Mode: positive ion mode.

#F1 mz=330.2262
59.050: 65; 60.081: 390 C3H10N+; 67.055: 170 C5H7+; 84.088: 62; 109.101: 559 C8H13+; 127.111: 636 C8H15O+; 145.049: 93 C6H9O4+ loss of C11H23NO; 169.120: 140; 271.153: 276 C14H23O5+ loss of C3H9N; 330.226: 999 precursor
-> Ion C17H32NO5+, likely [M+H]+ of C17H31NO5; structure open. Estimated probability 0.85. tR 8.1 min. Energy setting: 20.

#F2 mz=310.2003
46.065: 330 C2H8N+; 53.038: 313 C4H5+; 57.033: 272 C3H5O+; 60.081: 683 C3H10N+; 85.028: 999 C4H5O2+; 93.070: 201 C7H9+; 144.101: 149 C7H14NO2+ loss of C10H14O2; 167.105: 244 C10H15O2+ loss of C7H13NO2; 251.128: 275; 310.202: 584 precursor
-> Best ion formula, uncertain: C17H28NO4+. Likely class: Fatty Acyls. Estimated probability 0.85. tR 8.1 min. Energy setting: 20.

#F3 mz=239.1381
43.018: 389 C2H3O+ loss of C10H16N2O2; 45.034: 444 C2H5O+ loss of C10H14N2O2; 55.019: 188; 55.055: 353 C4H7+ loss of C8H12N2O3; 56.050: 218 C3H6N+ loss of C9H13NO3; 57.070: 141 C4H9+ loss of C8H10N2O3; 67.054: 222 C5H7+ loss of C7H12N2O3; 118.066: 199; 120.080: 144 C8H10N+ loss of C4H9NO3; 134.096: 999 C9H12N+ loss of C3H7NO3
-> Best ion formula, uncertain: C12H19N2O3+. Estimated probability 0.61. tR 8.1 min. Energy setting: 20.

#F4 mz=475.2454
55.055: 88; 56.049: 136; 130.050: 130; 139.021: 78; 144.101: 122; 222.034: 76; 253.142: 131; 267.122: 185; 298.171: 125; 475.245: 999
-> Fragments with one fitting formula: 56.049 C3H6N+. tR 8.1 min. Energy setting: 20.

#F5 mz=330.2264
60.081: 291 C3H10N+; 67.054: 75 C5H7+; 85.029: 40 C4H5O2+; 109.100: 441 C8H13+; 110.104: 41; 127.111: 430 C8H15O+; 128.116: 39; 144.101: 34 C7H14NO2+ loss of C10H18O3; 271.154: 93 C14H23O5+ loss of C3H9N; 330.226: 999 precursor
-> Ion C17H32NO5+, likely [M+H]+ of C17H31NO5; structure open. Estimated probability 0.87. tR 8.1 min. Energy setting: 20.

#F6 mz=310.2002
53.038: 509 C4H5+; 57.033: 245 C3H5O+; 58.064: 214 C3H8N+; 60.081: 229 C3H10N+; 85.029: 943 C4H5O2+; 93.071: 295; 121.102: 156; 149.096: 234 C10H13O+ loss of C7H15NO3; 167.106: 317 C10H15O2+ loss of C7H13NO2; 310.201: 999 precursor
-> Best ion formula, uncertain: C17H28NO4+. Likely class: Fatty Acyls. Estimated probability 0.86. tR 8.1 min. Energy setting: 20.

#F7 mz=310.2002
46.065: 380 C2H8N+; 53.039: 327 C4H5+; 59.073: 252; 60.081: 375 C3H10N+; 85.028: 999 C4H5O2+; 93.069: 227 C7H9+; 167.106: 489 C10H15O2+ loss of C7H13NO2; 251.127: 488 C14H19O4+ loss of C3H9N; 252.131: 200; 310.200: 599 precursor
-> Best ion formula, uncertain: C17H28NO4+. Likely class: Fatty Acyls. Estimated probability 0.86. tR 8.2 min. Energy setting: 20.

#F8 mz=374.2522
43.018: 86 C2H3O+; 43.054: 109 C3H7+; 55.054: 126 C4H7+; 57.033: 97 C3H5O+; 60.080: 286 C3H10N+; 69.070: 169 C5H9+; 135.116: 119 C10H15+; 144.100: 67; 297.167: 143; 374.253: 999 precursor
-> Best ion formula, uncertain: C19H36NO6+. Estimated probability 0.54. tR 8.2 min. Energy setting: 20.
Possible structures for C19H35NO6 [M+H]+ (probability): Dodecanedioylcarnitine, C[N+](C)(C)C(CCC(=O)[O-])OC(=O)CCCCCCCCCCC(=O)O: 13%; not listed: 87%

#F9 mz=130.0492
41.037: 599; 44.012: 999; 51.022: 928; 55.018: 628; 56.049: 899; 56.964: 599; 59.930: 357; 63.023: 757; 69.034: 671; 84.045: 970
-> The ion is C5H8NO3+. tR 8.2 min. Energy setting: 20.

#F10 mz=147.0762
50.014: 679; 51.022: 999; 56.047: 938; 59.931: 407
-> The ion is C5H11N2O3+. This scan alone may not settle the call. tR 8.2 min. Energy setting: 20.

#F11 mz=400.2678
43.018: 182 C2H3O+; 60.081: 91 C3H10N+; 93.068: 80; 105.069: 111 C8H9+; 121.100: 272 C9H13+; 155.034: 142 C7H7O4+; 161.132: 133 C12H17+; 197.151: 95; 223.059: 206; 400.268: 999 precursor
-> Best ion formula, uncertain: C21H38NO6+. This scan alone may not settle the call. Estimated probability 0.71. tR 8.2 min. Energy setting: 20.

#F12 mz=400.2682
43.018: 95 C2H3O+; 55.054: 77 C4H7+; 60.081: 119 C3H10N+; 67.054: 90 C5H7+; 79.054: 95 C6H7+; 105.070: 95 C8H9+; 121.101: 82 C9H13+; 161.133: 71 C12H17+; 197.153: 124 C12H21O2+; 400.268: 999 precursor
-> Best ion formula, uncertain: C21H38NO6+. This scan alone may not settle the call. Estimated probability 0.71. tR 8.2 min. Energy setting: 20.

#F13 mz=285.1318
43.018: 527 C2H3O+; 43.054: 236 C3H7+; 55.018: 818 C3H3O+; 55.054: 999 C4H7+; 57.033: 313 C3H5O+; 60.081: 395; 85.029: 758; 131.086: 308; 165.055: 296 C9H9O3+ loss of C5H12O3; 207.100: 604 C12H15O3+ loss of C2H6O3
-> Best ion formula, uncertain: C14H21O6+. Estimated probability 0.59. tR 8.2 min. Energy setting: 20.

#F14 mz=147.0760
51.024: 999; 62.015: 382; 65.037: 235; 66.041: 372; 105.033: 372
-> The ion is C5H11N2O3+. This scan alone may not settle the call. tR 8.2 min. Energy setting: 20.

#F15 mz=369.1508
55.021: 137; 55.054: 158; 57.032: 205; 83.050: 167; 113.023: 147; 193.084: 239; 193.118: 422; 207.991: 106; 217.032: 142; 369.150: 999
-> Best ion formula, uncertain: C16H26NaO8+. tR 8.2 min. Energy setting: 20.

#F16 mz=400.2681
43.018: 256 C2H3O+; 45.033: 71 C2H5O+; 60.081: 122 C3H10N+; 67.054: 76 C5H7+; 121.101: 72 C9H13+; 144.101: 58 C7H14NO2+; 161.131: 126 C12H17+; 197.153: 93 C12H21O2+; 223.060: 103; 400.268: 999 precursor
-> Best ion formula, uncertain: C21H38NO6+. This scan alone may not settle the call. Estimated probability 0.71. tR 8.2 min. Energy setting: 20.

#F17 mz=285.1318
43.018: 864 C2H3O+; 55.018: 361 C3H3O+; 55.054: 593 C4H7+; 57.034: 593 C3H5O+; 60.082: 384; 85.028: 999 C4H5O2+; 105.069: 342 C8H9+ loss of C6H12O6; 165.054: 458 C9H9O3+ loss of C5H12O3; 207.100: 659 C12H15O3+ loss of C2H6O3; 227.126: 395 C12H19O4+ loss of C2H2O2
-> Best ion formula, uncertain: C14H21O6+. Estimated probability 0.78. tR 8.2 min. Energy setting: 20.

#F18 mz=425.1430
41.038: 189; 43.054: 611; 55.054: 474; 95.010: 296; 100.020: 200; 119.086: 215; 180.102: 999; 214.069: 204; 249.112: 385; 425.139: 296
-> Precursor loses C6H8O6 to 249.112. Fragments with one fitting formula: 55.054 C4H7+, 43.054 C3H7+, 41.038 C3H5+. tR 8.2 min. Energy setting: 20.

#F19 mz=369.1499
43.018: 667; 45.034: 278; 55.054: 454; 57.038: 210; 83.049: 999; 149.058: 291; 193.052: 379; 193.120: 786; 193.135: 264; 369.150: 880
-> Precursor loses C6H8O6 to 193.120. Fragments with one fitting formula: 83.049 C5H7O+, 55.054 C4H7+, 43.018 C2H3O+. tR 8.2 min. Energy setting: 20.

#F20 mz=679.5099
100.112: 79 C6H14N+; 209.165: 155 C12H21N2O+; 210.148: 308 C12H20NO2+; 226.193: 81; 309.252: 79 C18H33N2O2+; 326.279: 136 C18H36N3O2+; 348.112: 58; 435.350: 57; 452.363: 89 C31H48O2+•; 679.509: 999 precursor
-> [M+H]+ of C36H66N6O6; best candidate, uncertain: O=C1CCCCC(=O)NCCCCCCNC(=O)CCCCC(=O)NCCCCCCNC(=O)CCCCC(=O)NCCCCCCN1. This scan alone may not settle the call. Estimated probability 0.54. tR 8.2 min. Energy setting: 20.
Possible structures for C36H66N6O6 [M+H]+ (probability): O=C1CCCCC(=O)NCCCCCCNC(=O)CCCCC(=O)NCCCCCCNC(=O)CCCCC(=O)NCCCCCCN1: 54%; not listed: 46%

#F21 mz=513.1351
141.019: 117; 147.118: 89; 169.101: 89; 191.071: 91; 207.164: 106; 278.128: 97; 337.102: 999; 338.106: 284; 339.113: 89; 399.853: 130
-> Best ion formula, uncertain: C24H26NaO11+. This ion alone may not settle the call. tR 8.2 min. Energy setting: 20.

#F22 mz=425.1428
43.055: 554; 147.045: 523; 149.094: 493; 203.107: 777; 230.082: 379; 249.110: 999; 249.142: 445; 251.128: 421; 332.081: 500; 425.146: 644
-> Fragments with one fitting formula: 43.055 C3H7+. tR 8.2 min. Energy setting: 20.

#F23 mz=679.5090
182.152: 49; 209.163: 124 C12H21N2O+; 210.148: 167 C12H20NO2+; 227.175: 41 C12H23N2O2+; 228.158: 38 C12H22NO3+; 326.280: 92 C18H36N3O2+; 435.332: 66 C24H43N4O3+; 552.446: 62 C30H58N5O4+ loss of C6H9NO2; 661.498: 63 C36H65N6O5+ loss of H2O; 679.509: 999 precursor
-> [M+H]+ of C36H66N6O6; best candidate, uncertain: O=C1CCCCC(=O)NCCCCCCNC(=O)CCCCC(=O)NCCCCCCNC(=O)CCCCC(=O)NCCCCCCN1. This scan alone may not settle the call. Estimated probability 0.54. tR 8.2 min. Energy setting: 20.
Possible structures for C36H66N6O6 [M+H]+ (probability): O=C1CCCCC(=O)NCCCCCCNC(=O)CCCCC(=O)NCCCCCCNC(=O)CCCCC(=O)NCCCCCCN1: 54%; not listed: 46%

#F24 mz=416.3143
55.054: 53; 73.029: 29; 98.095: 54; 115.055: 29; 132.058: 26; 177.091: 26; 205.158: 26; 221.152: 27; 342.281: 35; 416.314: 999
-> Best ion formula, uncertain: C26H42NO3+. tR 8.2 min. Energy setting: 20.

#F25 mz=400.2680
43.018: 117 C2H3O+; 60.080: 129 C3H10N+; 85.028: 52 C4H5O2+; 105.069: 105 C8H9+; 121.101: 56 C9H13+; 144.103: 63; 161.131: 227 C12H17+; 197.153: 122 C12H21O2+; 203.142: 58 C14H19O+ loss of C7H19NO5; 400.267: 999 precursor
-> Best ion formula, uncertain: C21H38NO6+. Estimated probability 0.57. tR 8.2 min. Energy setting: 20.

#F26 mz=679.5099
100.112: 51 C6H14N+; 209.164: 168 C12H21N2O+; 210.148: 210 C12H20NO2+; 228.159: 44 C12H22NO3+; 326.279: 52 C18H36N3O2+; 336.227: 42 C18H30N3O3+; 435.331: 63 C24H43N4O3+; 552.445: 56 C30H58N5O4+ loss of C6H9NO2; 661.499: 63 C36H65N6O5+ loss of H2O; 679.509: 999 precursor
-> [M+H]+ of C36H66N6O6; best candidate, uncertain: O=C1CCCCC(=O)NCCCCCCNC(=O)CCCCC(=O)NCCCCCCNC(=O)CCCCC(=O)NCCCCCCN1. Estimated probability 0.57. tR 8.2 min. Energy setting: 20.
Possible structures for C36H66N6O6 [M+H]+ (probability): O=C1CCCCC(=O)NCCCCCCNC(=O)CCCCC(=O)NCCCCCCNC(=O)CCCCC(=O)NCCCCCCN1: 57%; not listed: 43%

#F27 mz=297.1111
43.018: 217 C2H3O+; 55.017: 283 C3H3O+; 57.033: 336 C3H5O+; 60.081: 630; 67.055: 457 C5H7+; 85.028: 975 C4H5O2+; 121.064: 322 C8H9O+ loss of C10H8O3; 123.044: 674 C7H7O2+ loss of C11H10O2; 149.059: 999 C9H9O2+ loss of C9H8O2; 168.049: 300
-> Best ion formula, uncertain: C18H17O4+. Estimated probability 0.82. tR 8.2 min. Energy setting: 20.

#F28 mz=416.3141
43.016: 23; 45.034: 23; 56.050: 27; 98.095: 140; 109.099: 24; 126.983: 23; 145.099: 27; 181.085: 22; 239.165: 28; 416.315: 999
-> Best ion formula, uncertain: C26H42NO3+. tR 8.2 min. Energy setting: 20.

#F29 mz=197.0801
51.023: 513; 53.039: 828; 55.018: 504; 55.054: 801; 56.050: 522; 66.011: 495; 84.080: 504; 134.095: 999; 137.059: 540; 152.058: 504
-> Precursor loses CH3NO to 152.058, C2H4O2 to 137.059, C6H10O4 to 51.023. Fragments with one fitting formula: 56.050 C3H6N+, 55.054 C4H7+, 55.018 C3H3O+, 51.023 C4H3+. tR 8.2 min. Energy setting: 20.

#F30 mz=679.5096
209.164: 211 C12H21N2O+; 210.148: 162 C12H20NO2+; 211.150: 41; 226.191: 56 C12H24N3O+; 228.158: 43; 326.280: 53; 336.227: 61 C18H30N3O3+; 435.329: 50; 661.497: 52 C36H65N6O5+ loss of H2O; 679.510: 999 precursor
-> [M+H]+ of C36H66N6O6; best candidate, uncertain: O=C1CCCCC(=O)NCCCCCCNC(=O)CCCCC(=O)NCCCCCCNC(=O)CCCCC(=O)NCCCCCCN1. This scan alone may not settle the call. Estimated probability 0.54. tR 8.2 min. Energy setting: 20.
Possible structures for C36H66N6O6 [M+H]+ (probability): O=C1CCCCC(=O)NCCCCCCNC(=O)CCCCC(=O)NCCCCCCNC(=O)CCCCC(=O)NCCCCCCN1: 54%; not listed: 46%

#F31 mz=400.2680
60.080: 71 C3H10N+; 95.048: 47 C6H7O+; 121.102: 108 C9H13+; 133.101: 55 C10H13+; 145.047: 57; 161.132: 169 C12H17+; 162.137: 45; 197.154: 56 C12H21O2+; 239.165: 56; 400.268: 999 precursor
-> Best ion formula, uncertain: C21H38NO6+. Estimated probability 0.60. tR 8.2 min. Energy setting: 20.

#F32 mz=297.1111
53.039: 316 C4H5+; 56.050: 308; 57.033: 358 C3H5O+; 60.080: 470; 85.029: 400; 109.103: 292; 121.064: 408 C8H9O+ loss of C10H8O3; 123.044: 657 C7H7O2+ loss of C11H10O2; 149.059: 999 C9H9O2+ loss of C9H8O2; 239.128: 241
-> Best ion formula, uncertain: C18H17O4+. Estimated probability 0.59. tR 8.2 min. Energy setting: 20.

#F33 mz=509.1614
43.018: 123 C2H3O+; 121.063: 112 C6H10NaO+; 123.043: 708 C7H7O2+; 149.058: 303 C9H9O2+; 150.061: 150; 297.113: 289; 298.116: 132; 315.123: 384 C18H19O5+ loss of C4H11NaO7; 315.230: 145; 333.130: 999 C16H22NaO6+ loss of C6H8O6
-> Best ion formula, uncertain: C22H30NaO12+. Estimated probability 0.57. tR 8.2 min. Energy setting: 20.

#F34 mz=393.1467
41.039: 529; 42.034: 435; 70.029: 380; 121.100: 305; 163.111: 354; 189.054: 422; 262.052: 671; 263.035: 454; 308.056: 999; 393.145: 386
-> Fragments with one fitting formula: 163.111 C11H15O+, 121.100 C9H13+, 70.029 C3H4NO+, 42.034 C2H4N+, 41.039 C3H5+. tR 8.2 min. Energy setting: 20.

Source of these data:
Species: Homo sapiens
Mass spectrometer: Bruker TIMS tof MS
Run details: material: urine; extract: FASP residue (concentrate); chromatography: Reversed phase; Bruker Intensity Solo 1.8 C18-2 (2.1 × 100 mm 1.8 μm 90 Å)
Data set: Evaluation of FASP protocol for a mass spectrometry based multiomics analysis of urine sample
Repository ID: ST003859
